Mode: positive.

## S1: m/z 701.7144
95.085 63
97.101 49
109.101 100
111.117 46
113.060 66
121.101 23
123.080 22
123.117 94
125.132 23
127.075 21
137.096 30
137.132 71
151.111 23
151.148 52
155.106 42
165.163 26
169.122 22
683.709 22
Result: Formula candidates: C48H93O2+ (100% of fragment height). If C48H93O2+: fragment formulas: 683.709 C48H91O+, 169.122 C10H17O2+, 165.163 C12H21+, 155.106 C9H15O2+, 151.148 C11H19+, 151.111 C10H15O+, 137.132 C10H17+, 137.096 C9H13O+, 127.075 C7H11O2+, 125.132 C9H17+, 123.117 C9H15+, 123.080 C8H11O+, 121.101 C9H13+, 113.060 C6H9O2+, 111.117 C8H15+, 109.101 C8H13+, 97.101 C7H13+, 95.085 C7H11+. Elutes at 68.7 min.

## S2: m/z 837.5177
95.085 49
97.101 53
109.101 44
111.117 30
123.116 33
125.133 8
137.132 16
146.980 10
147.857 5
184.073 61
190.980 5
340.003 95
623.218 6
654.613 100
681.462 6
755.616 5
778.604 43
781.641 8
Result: By mass alone: 137.132 C10H17+, 125.133 C9H17+, 123.116 C9H15+, 111.117 C8H15+, 109.101 C8H13+, 97.101 C7H13+, 95.085 C7H11+. Elutes at 68.1 min.

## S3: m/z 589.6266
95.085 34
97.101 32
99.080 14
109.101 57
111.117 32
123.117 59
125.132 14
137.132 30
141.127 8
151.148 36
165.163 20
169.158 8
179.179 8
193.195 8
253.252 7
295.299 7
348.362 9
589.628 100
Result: Ion formula probably C41H81O+. Elutes at 68.5 min.
Annotated peaks: 589.628 precursor; 295.299 C20H39O+; 253.252 C17H33O+; 193.195 C14H25+; 179.179 C13H23+; 169.158 C11H21O+; 165.163 C12H21+; 151.148 C11H19+; 141.127 C9H17O+; 137.132 C10H17+; 125.132 C9H17+; 123.117 C9H15+; 111.117 C8H15+; 109.101 C8H13+; 99.080 C6H11O+; 97.101 C7H13+; 95.085 C7H11+

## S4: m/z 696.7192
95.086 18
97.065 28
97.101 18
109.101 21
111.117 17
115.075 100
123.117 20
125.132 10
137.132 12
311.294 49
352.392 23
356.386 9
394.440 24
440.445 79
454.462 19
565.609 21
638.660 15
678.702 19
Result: Formula candidates: C45H94NO3+ (84% of fragment height). If C45H94NO3+: main product ions: 454.462 C29H60NO2+, 440.445 C28H58NO2+, 394.440 C27H56N+, 356.386 C23H50NO+, 352.392 C24H50N+, 311.294 C20H39O2+, 137.132 C10H17+, 125.132 C9H17+, 123.117 C9H15+, 115.075 C6H11O2+, 111.117 C8H15+, 109.101 C8H13+, 97.101 C7H13+, 97.065 C6H9O+, 95.086 C7H11+. Elutes at 67.6 min.

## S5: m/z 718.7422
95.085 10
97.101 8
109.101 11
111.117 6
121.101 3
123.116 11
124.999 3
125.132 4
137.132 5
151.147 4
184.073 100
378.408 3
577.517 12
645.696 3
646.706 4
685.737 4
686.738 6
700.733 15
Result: Neutral losses: H2O to 700.733. By mass alone: 123.116 C9H15+, 111.117 C8H15+, 109.101 C8H13+, 97.101 C7H13+, 95.085 C7H11+. Elutes at 68.7 min.

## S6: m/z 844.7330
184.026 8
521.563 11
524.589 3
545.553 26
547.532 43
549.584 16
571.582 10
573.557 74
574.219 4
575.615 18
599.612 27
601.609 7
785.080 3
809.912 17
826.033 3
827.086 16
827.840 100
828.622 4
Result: Ion formula C53H98NO6+; adduct and structure open. Class: Glycerolipids. A better scan would help confirm this. Elutes at 68.7 min.
Annotated peaks: 599.612 C42H79O+; 575.615 C40H79O+; 573.557 C39H73O2+; 571.582 C40H75O+; 521.563 C36H73O+

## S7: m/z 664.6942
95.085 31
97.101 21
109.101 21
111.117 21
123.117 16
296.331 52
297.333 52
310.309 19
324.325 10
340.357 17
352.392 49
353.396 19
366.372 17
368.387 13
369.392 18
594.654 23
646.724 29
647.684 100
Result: Ion formula probably C44H90NO2+. A better scan would help confirm this. Elutes at 67.8 min.
Annotated peaks: 594.654 C40H84NO+; 368.387 C24H50NO+; 366.372 C24H48NO+; 352.392 C24H50N+; 340.357 C22H46NO+; 324.325 C21H42NO+; 310.309 C20H40NO+; 296.331 C20H42N+; 123.117 C9H15+; 111.117 C8H15+; 109.101 C8H13+; 97.101 C7H13+; 95.085 C7H11+

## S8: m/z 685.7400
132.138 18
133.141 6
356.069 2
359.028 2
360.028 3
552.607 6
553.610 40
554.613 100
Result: Likely inorganic or metal-containing ion. A better scan would help confirm this. Elutes at 67.6 min.

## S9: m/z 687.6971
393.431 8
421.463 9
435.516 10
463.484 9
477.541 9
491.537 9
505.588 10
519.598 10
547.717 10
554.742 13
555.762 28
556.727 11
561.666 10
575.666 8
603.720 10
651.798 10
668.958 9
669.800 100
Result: Likely inorganic or metal-containing ion. Elutes at 68.3 min.

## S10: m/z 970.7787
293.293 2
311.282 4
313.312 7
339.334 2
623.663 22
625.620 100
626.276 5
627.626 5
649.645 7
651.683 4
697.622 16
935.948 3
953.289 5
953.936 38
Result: Ion formula probably C63H104NO6+. A better scan would help confirm this. Elutes at 68.9 min.

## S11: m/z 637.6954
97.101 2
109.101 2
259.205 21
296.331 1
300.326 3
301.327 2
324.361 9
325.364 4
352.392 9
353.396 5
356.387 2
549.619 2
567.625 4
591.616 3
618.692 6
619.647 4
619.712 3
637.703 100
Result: By mass alone: 109.101 C8H13+, 97.101 C7H13+. Formula candidates: C42H89N2O+ (53% of fragment height). Elutes at 68.3 min.

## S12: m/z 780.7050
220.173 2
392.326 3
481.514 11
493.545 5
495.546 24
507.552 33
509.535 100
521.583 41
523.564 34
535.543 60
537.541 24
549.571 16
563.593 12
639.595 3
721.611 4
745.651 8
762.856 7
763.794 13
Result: Ion formula C48H94NO6+; adduct and structure open. A better scan would help confirm this. Elutes at 68.8 min.

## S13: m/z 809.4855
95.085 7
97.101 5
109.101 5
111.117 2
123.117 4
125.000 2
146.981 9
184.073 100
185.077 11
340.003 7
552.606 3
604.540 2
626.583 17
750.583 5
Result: By mass alone: 97.101 C7H13+, 95.085 C7H11+. Elutes at 67.9 min.

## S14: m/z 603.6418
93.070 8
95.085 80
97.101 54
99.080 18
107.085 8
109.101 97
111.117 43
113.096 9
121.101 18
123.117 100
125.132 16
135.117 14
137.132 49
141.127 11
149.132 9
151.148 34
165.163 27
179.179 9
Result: Ion formula probably C42H83O+. A better scan would help confirm this. Elutes at 68.8 min.
Annotated peaks: 179.179 C13H23+; 165.163 C12H21+; 151.148 C11H19+; 149.132 C11H17+; 141.127 C9H17O+; 137.132 C10H17+; 135.117 C10H15+; 125.132 C9H17+; 123.117 C9H15+; 121.101 C9H13+; 113.096 C7H13O+; 111.117 C8H15+; 109.101 C8H13+; 107.085 C8H11+; 99.080 C6H11O+; 97.101 C7H13+; 95.085 C7H11+; 93.070 C7H9+

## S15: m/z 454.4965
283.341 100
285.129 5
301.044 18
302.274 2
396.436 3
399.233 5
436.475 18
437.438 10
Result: Ion formula C30H64NO+; adduct and structure open. A better scan would help confirm this. Much of the strong signal is not assigned to this ion. Elutes at 68.3 min.

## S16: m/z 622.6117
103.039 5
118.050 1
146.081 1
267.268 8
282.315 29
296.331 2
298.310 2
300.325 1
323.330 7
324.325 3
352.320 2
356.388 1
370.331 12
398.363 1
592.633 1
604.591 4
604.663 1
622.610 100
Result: Ion formula probably C40H80NO3+. A better scan would help confirm this. Elutes at 68.4 min.
Annotated peaks: 622.610 precursor; 398.363 C24H48NO3+; 370.331 C22H44NO3+; 352.320 C22H42NO2+; 324.325 C21H42NO+; 323.330 C22H43O+; 300.325 C19H42NO+; 298.310 C19H40NO+; 296.331 C20H42N+; 282.315 C19H40N+; 267.268 C18H35O+; 118.050 C4H8NO3+; 103.039 C4H7O3+

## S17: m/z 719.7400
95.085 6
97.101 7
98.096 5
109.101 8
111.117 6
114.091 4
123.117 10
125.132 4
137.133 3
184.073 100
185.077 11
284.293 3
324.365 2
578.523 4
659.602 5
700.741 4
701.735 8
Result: By mass alone: 123.117 C9H15+, 111.117 C8H15+, 109.101 C8H13+, 97.101 C7H13+, 95.085 C7H11+. Elutes at 68.1 min.

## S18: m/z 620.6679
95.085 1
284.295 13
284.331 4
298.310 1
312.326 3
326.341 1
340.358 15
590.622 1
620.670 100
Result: Ion formula probably C42H86NO+. Elutes at 69.0 min.
Annotated peaks: 620.670 precursor; 340.358 C22H46NO+; 326.341 C21H44NO+; 312.326 C20H42NO+; 284.331 C19H42N+; 284.295 C18H38NO+
Possible structures for C42H85NO [M+H]+ (probability): 30% N-icosyldocosanamide, CCCCCCCCCCCCCCCCCCCCCC(=O)NCCCCCCCCCCCCCCCCCCCC; 12% N-docosylicosanamide, CCCCCCCCCCCCCCCCCCCCCCNC(=O)CCCCCCCCCCCCCCCCCCC; 6% N-tetracosyloctadecanamide, CCCCCCCCCCCCCCCCCCCCCCCCNC(=O)CCCCCCCCCCCCCCCCC; 52% none of these

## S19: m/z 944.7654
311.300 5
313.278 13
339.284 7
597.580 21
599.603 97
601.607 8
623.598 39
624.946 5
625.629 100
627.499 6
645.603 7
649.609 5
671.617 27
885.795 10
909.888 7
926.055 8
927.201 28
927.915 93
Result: Ion formula probably C61H102NO6+. A better scan would help confirm this. Elutes at 68.7 min.

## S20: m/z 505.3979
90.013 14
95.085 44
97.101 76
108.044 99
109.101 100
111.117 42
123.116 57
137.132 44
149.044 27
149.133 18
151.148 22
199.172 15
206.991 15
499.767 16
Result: Formula candidates: C30H53N2O4+ (76% of fragment height). If right, neutral C30H52N2O4, [M+H]+. If C30H53N2O4+: fragments: 151.148 C11H19+, 149.133 C11H17+, 137.132 C10H17+, 123.116 C9H15+, 111.117 C8H15+, 109.101 C8H13+, 108.044 C6H6NO+, 97.101 C7H13+, 95.085 C7H11+. Elutes at 67.7 min.

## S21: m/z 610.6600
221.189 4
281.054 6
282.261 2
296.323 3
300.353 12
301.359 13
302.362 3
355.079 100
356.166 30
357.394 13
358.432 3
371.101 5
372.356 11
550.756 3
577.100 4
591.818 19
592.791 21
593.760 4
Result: Likely siloxane background ion. A better scan would help confirm this. Elutes at 68.0 min.

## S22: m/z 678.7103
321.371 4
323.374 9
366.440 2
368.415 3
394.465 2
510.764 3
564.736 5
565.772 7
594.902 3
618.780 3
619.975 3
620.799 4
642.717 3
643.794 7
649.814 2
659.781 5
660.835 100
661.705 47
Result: Ion formula C45H92NO2+; adduct and structure open. A better scan would help confirm this. Elutes at 68.7 min.

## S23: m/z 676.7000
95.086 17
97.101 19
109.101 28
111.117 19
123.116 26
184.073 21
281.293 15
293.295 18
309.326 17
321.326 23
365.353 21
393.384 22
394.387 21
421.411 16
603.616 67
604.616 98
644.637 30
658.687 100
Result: By mass alone: 123.116 C9H15+, 111.117 C8H15+, 109.101 C8H13+, 97.101 C7H13+, 95.086 C7H11+. Elutes at 67.4 min.

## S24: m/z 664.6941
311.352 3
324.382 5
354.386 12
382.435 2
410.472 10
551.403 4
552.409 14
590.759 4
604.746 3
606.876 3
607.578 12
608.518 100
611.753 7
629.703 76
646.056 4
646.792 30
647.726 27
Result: Ion formula C44H90NO2+; adduct and structure open. A better scan would help confirm this. Much of the strong signal is not assigned to this ion. Elutes at 68.1 min.

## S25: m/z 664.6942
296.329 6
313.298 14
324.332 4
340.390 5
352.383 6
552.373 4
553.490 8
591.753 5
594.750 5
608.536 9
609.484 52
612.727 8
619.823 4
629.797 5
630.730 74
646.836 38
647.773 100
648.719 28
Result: Ion formula probably C44H90NO2+. Much of the strong signal is not assigned to this ion. Elutes at 67.9 min.

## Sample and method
Sample origin: Homo sapiens
Instrument: LTQ Orbitrap Velos
Method: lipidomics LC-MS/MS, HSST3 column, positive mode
Treatment: icMERS-CoV infection
Time: 48 h
Material: primary lung fibroblasts
Study: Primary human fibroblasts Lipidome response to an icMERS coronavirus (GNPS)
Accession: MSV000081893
